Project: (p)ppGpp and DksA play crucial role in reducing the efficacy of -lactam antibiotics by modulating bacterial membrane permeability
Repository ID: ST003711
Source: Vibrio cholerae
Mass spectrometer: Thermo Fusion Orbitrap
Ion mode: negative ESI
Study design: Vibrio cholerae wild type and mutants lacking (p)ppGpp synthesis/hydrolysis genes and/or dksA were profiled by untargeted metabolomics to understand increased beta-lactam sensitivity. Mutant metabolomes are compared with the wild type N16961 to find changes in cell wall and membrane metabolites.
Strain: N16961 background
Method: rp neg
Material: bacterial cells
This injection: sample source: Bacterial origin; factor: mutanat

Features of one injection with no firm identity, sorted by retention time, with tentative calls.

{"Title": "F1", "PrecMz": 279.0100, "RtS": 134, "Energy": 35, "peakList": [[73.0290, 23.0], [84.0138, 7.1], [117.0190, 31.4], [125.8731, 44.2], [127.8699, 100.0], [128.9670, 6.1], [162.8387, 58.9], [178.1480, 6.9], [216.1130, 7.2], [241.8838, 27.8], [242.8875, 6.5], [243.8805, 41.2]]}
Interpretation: Reads as inorganic or metal-containing ion.

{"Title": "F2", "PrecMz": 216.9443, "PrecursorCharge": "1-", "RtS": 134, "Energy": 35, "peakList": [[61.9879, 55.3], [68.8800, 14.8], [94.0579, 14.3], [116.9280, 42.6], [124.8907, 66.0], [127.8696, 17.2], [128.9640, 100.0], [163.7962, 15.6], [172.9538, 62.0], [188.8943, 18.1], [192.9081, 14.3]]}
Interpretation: Reads as inorganic or metal-containing ion.

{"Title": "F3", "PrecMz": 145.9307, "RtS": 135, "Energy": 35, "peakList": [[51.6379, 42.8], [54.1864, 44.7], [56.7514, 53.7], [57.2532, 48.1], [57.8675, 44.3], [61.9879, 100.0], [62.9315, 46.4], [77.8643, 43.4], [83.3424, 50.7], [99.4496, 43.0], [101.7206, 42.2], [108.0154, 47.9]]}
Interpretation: Reads as inorganic or metal-containing ion. This scan alone may not settle the call.

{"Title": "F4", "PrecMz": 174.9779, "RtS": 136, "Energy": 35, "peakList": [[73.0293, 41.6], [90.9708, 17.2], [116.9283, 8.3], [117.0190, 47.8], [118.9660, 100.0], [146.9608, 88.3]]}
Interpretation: No confident match or formula. The spectrum may be mixed.

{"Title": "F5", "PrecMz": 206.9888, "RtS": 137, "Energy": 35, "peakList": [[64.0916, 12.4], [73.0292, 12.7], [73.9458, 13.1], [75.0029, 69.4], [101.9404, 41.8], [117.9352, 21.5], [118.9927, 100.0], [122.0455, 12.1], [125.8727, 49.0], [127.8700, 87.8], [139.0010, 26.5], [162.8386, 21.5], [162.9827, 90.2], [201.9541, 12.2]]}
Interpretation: Tentative composition C5HF6O2-. This spectrum alone may not be enough to confirm it. Some main peaks are unassigned, so the spectrum may be mixed. The spectrum may be mixed.

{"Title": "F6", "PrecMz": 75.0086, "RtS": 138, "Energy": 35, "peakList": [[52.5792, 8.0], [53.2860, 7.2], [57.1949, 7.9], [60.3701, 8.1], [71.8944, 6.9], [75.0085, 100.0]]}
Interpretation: Ion formula C2H3O3-; adduct and structure open. This scan alone may not settle the call.

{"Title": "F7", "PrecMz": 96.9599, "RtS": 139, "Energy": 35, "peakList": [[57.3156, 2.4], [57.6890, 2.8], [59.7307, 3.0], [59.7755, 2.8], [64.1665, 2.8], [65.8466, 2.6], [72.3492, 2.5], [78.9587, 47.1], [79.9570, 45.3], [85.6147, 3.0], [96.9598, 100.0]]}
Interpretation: Reads as inorganic or metal-containing ion. This scan alone may not settle the call.

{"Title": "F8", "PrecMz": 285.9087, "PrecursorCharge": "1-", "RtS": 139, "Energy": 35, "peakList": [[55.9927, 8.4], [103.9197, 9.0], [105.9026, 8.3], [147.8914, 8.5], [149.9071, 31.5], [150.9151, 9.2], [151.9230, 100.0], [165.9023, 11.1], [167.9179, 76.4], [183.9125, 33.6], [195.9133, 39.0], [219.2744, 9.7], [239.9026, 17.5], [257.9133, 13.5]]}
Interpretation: Reads as inorganic or metal-containing ion.

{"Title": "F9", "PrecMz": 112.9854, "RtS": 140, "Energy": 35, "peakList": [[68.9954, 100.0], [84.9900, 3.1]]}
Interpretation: [M-H]- of C2HF3O2; best candidate, uncertain: Trifluoroacetic acid, O=C(O)C(F)(F)F.
Assigned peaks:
68.9954: CF3-
Chance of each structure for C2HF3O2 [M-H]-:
Trifluoroacetic acid, O=C(O)C(F)(F)F: 51%
other: 49%

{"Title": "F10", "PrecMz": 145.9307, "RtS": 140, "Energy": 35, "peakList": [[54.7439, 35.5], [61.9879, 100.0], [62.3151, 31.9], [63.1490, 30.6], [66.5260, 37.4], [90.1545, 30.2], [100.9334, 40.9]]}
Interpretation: Reads as inorganic or metal-containing ion. This scan alone may not settle the call.

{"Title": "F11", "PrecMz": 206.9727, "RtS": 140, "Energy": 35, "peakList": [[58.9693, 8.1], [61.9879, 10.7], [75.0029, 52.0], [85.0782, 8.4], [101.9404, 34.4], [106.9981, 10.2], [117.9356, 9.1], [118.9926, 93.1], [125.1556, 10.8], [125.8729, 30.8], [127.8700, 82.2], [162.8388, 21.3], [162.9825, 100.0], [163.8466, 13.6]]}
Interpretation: Reads as inorganic or metal-containing ion.

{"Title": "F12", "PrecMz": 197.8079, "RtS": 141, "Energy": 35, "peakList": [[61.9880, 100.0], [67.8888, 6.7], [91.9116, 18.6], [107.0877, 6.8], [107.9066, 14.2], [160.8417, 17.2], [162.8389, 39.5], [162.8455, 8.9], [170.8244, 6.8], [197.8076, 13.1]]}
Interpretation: Reads as inorganic or metal-containing ion. This scan alone may not settle the call. The spectrum may be mixed.

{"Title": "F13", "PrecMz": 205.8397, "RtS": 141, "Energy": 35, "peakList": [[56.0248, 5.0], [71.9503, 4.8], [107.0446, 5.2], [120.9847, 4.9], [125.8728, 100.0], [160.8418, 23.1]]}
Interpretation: Reads as inorganic or metal-containing ion.

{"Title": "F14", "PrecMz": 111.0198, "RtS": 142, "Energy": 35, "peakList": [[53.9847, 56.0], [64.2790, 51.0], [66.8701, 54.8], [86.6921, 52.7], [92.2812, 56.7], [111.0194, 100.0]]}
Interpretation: Tentative composition C4H3N2O2-. May be an in-source fragment. Some main peaks are unassigned, so the spectrum may be mixed.

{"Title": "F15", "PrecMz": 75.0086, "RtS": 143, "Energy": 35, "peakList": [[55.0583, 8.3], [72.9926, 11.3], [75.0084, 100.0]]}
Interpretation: Ion formula C2H3O3-; adduct and structure open. This scan alone may not settle the call.

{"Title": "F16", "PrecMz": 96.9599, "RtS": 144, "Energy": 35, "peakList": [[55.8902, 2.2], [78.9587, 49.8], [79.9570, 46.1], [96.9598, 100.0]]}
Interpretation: Reads as inorganic or metal-containing ion. This scan alone may not settle the call.

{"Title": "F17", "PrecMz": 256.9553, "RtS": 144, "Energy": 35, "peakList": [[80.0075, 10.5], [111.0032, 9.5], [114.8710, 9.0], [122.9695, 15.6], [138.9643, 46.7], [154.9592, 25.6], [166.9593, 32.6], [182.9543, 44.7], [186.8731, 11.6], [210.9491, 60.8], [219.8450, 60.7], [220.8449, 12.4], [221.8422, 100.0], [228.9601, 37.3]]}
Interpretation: Reads as inorganic or metal-containing ion.

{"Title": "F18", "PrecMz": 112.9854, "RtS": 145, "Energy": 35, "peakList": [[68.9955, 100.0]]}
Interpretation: [M-H]- of C2HF3O2; best candidate, uncertain: Trifluoroacetic acid, O=C(O)C(F)(F)F. Class: Carboxylic acids and derivatives.
Assigned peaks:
68.9955: CF3-
Chance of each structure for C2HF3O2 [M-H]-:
Trifluoroacetic acid, O=C(O)C(F)(F)F: 51%
other: 49%

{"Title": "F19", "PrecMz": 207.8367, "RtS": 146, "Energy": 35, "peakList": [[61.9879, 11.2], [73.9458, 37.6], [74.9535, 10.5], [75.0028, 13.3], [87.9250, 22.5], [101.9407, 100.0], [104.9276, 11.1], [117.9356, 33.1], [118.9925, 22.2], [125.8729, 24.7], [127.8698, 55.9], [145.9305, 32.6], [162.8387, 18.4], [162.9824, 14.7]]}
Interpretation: Reads as inorganic or metal-containing ion. The spectrum may be mixed.

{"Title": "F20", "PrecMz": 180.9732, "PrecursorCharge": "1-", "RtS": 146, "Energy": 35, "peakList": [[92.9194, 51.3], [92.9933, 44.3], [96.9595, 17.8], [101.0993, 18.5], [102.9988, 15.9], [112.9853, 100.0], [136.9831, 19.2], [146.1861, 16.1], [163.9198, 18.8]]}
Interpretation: Reads as inorganic or metal-containing ion.

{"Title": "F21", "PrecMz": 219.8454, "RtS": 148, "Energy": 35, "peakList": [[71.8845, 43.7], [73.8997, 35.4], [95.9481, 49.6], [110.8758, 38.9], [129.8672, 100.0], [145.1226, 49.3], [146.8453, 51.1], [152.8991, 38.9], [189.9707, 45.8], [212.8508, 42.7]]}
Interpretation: Reads as inorganic or metal-containing ion.

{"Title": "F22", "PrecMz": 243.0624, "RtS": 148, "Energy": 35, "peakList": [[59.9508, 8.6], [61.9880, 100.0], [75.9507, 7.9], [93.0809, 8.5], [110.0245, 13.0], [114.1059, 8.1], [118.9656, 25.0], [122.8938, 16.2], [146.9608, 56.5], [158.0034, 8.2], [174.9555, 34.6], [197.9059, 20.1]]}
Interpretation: Ion formula C9H11N2O6-; adduct and structure open. Some main peaks are unassigned, so the spectrum may be mixed.

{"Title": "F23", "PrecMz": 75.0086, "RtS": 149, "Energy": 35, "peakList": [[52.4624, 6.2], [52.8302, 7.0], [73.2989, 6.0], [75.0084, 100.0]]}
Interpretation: Ion formula C2H3O3-; adduct and structure open. This scan alone may not settle the call.

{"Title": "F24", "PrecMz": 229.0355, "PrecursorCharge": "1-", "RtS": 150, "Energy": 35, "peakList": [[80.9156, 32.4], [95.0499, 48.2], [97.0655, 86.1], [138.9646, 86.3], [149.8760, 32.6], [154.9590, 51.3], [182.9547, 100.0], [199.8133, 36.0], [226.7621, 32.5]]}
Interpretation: Ion formula C9H9O7-; adduct and structure open. This scan alone may not settle the call. Some main peaks are unassigned, so the spectrum may be mixed.

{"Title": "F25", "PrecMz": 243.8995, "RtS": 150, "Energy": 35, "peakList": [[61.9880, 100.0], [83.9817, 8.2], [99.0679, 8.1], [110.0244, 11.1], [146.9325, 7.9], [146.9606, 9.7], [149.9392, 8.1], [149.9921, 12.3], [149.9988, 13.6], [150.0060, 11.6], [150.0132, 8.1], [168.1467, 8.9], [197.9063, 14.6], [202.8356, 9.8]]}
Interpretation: Reads as inorganic or metal-containing ion. This scan alone may not settle the call.

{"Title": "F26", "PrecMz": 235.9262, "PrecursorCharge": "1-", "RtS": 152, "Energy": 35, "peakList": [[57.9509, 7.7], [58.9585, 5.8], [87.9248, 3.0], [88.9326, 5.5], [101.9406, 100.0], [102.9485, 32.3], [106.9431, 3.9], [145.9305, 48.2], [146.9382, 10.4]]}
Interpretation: Reads as inorganic or metal-containing ion.

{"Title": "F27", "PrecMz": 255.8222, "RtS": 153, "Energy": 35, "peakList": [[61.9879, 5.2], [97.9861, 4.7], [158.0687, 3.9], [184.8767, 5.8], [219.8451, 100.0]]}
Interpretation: Reads as inorganic or metal-containing ion. This scan alone may not settle the call.

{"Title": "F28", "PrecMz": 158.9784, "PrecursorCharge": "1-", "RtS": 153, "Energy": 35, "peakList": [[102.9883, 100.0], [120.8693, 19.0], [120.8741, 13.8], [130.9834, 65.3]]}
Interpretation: Reads as inorganic or metal-containing ion.

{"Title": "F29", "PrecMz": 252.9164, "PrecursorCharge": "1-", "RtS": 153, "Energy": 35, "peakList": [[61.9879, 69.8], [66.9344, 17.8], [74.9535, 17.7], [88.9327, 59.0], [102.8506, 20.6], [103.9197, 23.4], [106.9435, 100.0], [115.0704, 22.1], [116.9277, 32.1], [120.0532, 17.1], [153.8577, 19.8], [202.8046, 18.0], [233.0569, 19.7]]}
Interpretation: Reads as inorganic or metal-containing ion.
